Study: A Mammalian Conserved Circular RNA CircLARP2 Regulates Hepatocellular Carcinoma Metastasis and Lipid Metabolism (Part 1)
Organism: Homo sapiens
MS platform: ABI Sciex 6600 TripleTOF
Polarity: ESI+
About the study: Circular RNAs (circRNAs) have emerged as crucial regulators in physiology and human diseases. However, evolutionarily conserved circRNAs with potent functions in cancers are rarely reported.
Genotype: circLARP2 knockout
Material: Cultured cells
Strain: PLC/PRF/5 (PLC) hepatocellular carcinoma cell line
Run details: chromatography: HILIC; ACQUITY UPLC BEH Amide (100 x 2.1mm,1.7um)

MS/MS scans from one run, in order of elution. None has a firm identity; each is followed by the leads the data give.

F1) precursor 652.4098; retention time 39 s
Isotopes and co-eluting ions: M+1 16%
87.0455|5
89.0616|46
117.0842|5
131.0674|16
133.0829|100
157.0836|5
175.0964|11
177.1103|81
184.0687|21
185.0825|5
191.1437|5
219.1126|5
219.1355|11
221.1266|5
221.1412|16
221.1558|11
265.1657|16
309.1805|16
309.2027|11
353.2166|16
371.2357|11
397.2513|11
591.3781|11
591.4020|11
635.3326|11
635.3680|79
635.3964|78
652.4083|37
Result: Composition C28H62NO15+; not identified further.

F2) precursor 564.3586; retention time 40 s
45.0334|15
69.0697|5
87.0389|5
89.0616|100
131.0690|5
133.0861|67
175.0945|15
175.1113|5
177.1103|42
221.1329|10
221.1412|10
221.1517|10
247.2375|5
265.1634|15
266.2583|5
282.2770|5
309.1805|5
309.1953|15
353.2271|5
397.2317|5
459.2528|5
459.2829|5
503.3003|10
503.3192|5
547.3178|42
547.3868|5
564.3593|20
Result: Composition C24H54NO13+; not identified further. Estimated probability 0.93.
Peak assignments: 45.0334 C2H5O+; 69.0697 C5H9+; 131.0690 C6H11O3+; 133.0861 C6H13O3+; 175.1113 C12H15O+; 177.1103 C8H17O4+; 221.1329 C17H17+; 221.1517 C14H21O2+; 265.1634 C12H25O6+; 282.2770 C18H36NO+; 564.3593 C24H54NO13+ precursor

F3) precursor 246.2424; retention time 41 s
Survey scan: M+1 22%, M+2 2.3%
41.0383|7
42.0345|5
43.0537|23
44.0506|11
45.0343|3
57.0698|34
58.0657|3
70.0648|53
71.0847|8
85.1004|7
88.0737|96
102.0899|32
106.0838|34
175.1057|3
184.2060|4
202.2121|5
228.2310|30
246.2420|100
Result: Composition C14H32NO2+; not identified further. Estimated probability 1.00.
Peak assignments: 41.0383 C3H5+; 43.0537 C3H7+; 57.0698 C4H9+; 71.0847 C5H11+; 85.1004 C6H13+; 228.2310 C14H30NO+; 246.2420 C14H32NO2+ precursor

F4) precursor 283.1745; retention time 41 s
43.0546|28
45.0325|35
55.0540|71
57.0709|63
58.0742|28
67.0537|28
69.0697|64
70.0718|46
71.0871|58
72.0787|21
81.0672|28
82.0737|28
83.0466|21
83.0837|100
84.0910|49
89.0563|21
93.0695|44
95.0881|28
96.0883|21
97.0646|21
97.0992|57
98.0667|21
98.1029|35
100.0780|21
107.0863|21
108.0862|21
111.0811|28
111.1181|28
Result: Best ion formula, uncertain: C12H27O7+. Another ion of the same compound would help confirm this. Much of the strong signal is not assigned to this ion. The spectrum may be mixed.

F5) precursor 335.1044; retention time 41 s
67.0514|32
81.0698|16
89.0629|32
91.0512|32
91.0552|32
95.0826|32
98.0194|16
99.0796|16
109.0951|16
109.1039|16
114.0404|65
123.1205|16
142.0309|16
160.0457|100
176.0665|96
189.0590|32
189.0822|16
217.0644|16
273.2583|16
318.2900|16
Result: Composition C16H19N2O4S+; not identified further. The spectrum may be mixed.

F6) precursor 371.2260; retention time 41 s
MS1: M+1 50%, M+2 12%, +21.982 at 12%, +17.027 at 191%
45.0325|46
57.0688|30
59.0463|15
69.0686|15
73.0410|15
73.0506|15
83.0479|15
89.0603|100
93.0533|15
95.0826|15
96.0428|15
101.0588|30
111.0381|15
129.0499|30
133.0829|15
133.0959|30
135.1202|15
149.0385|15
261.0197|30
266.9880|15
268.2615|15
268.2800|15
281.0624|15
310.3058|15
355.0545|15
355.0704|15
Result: Fragments with one fitting formula: 133.0959 C5H13N2O2+, 93.0533 C3H9O3+, 89.0603 C4H9O2+, 73.0410 C2H5N2O+, 69.0686 C5H9+, 57.0688 C4H9+, 45.0325 C2H5O+.

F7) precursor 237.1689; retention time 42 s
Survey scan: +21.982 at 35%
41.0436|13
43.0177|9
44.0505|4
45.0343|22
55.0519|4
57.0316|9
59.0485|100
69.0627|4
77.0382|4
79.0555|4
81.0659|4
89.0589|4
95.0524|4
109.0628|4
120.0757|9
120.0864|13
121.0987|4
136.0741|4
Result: Formula candidates: C11H25O5+, score 0.52. Top candidate: [M+H]+ of C11H24O5. Under C11H25O5+: peaks explained: 89.0589 C4H9O2+, 79.0555 C6H7+, 77.0382 C6H5+, 59.0485 C3H7O+, 45.0343 C2H5O+, 43.0177 C2H3O+.

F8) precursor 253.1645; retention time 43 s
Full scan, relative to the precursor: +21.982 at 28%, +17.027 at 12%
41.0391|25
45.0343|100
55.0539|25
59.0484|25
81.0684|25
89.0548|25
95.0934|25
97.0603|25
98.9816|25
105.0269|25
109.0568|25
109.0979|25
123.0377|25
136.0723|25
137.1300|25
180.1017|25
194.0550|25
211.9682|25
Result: Best ion formula, uncertain: C11H25O6+. This spectrum alone may not be enough to confirm it. Much of the strong signal is not assigned to this ion.
